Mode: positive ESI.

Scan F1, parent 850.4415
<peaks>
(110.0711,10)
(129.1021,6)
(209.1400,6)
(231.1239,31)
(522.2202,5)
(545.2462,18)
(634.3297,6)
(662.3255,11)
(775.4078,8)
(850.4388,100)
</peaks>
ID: Neutral losses: C2H5NO2 to 775.4078. By mass alone: 129.1021 C6H13N2O+, 110.0711 C5H8N3+. Retention 4.3 min.

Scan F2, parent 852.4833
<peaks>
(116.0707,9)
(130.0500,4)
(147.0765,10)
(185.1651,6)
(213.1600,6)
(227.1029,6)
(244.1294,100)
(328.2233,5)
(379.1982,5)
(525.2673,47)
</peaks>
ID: By mass alone: 147.0765 C5H11N2O3+, 116.0707 C5H10NO2+. Retention 4.4 min.

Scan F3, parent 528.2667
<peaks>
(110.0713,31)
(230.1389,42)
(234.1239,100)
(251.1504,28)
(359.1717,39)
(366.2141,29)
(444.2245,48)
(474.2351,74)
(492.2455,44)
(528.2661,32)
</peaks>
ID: Ion C23H38N5O9+, likely [M+H]+ of C23H37N5O9; structure open. Estimated probability 0.80. Retention 4.4 min.
Peak assignments: 110.0713: C5H8N3+; 234.1239: C12H16N3O2+; 251.1504: C12H19N4O2+; 359.1717: C20H25NO5+•; 366.2141: C17H28N5O4+ (loss of C6H10O5); 444.2245: C22H30N5O5+ (loss of CH8O4); 474.2351: C23H32N5O6+ (loss of 3 H2O); 492.2455: C23H34N5O7+ (loss of 2 H2O); 528.2661: precursor
Ranked candidates for C23H37N5O9 [M+H]+: CC(C)CC(NCC(=O)C(O)C(O)C(O)CO)C(=O)NC(Cc1cnc[nH]1)C(=O)N1CCCC1C(=O)O (in silico) 17%; CCC(C)C(NCC(=O)C(O)C(O)C(O)CO)C(=O)NC(Cc1cnc[nH]1)C(=O)N1CCCC1C(=O)O (in silico) 3%; other 80%

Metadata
Organism or sample type: Bifidobacterium longum
Mass spectrometer: Orbitrap Fusion Lumos
Study design: Bifidobacterium longum was grown for 8 hours with or without a bile salt hydrolase inhibitor (GR-7) and with cholic acid and deoxycholic acid. The study examines how inhibiting bile salt hydrolase changes the metabolome, with media and blank controls.
Preparation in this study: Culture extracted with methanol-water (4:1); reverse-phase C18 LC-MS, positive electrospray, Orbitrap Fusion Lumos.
Material: culture
Time: 8 hours
Extract: methanol-water (4:1)
Method: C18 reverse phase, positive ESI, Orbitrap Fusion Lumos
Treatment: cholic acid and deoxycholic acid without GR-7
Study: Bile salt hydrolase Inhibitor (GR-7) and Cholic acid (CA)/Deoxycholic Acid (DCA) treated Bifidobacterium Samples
Tags: Bifidobacterium, Bile Acids, GR-7
